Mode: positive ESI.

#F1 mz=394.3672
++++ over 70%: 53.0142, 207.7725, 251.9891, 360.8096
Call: Ion formula probably C25H48NO2+. Some main peaks are unassigned, so the spectrum may be mixed. Elutes at 1.4 min. CE 23.

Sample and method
Organism or sample type: Homo sapiens
MS platform: Thermo Orbitrap Exploris 240
Study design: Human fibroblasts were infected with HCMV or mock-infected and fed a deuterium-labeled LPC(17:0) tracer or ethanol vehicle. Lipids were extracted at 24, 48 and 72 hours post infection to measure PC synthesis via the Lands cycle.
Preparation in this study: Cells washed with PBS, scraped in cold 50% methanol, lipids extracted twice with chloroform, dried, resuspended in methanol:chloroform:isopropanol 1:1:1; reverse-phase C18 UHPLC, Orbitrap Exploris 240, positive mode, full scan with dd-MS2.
Time: 72 hours post infection
Treatment: mock infection
Material: cultured fibroblast cells
Strain: HFF-hTERT fibroblasts
Project: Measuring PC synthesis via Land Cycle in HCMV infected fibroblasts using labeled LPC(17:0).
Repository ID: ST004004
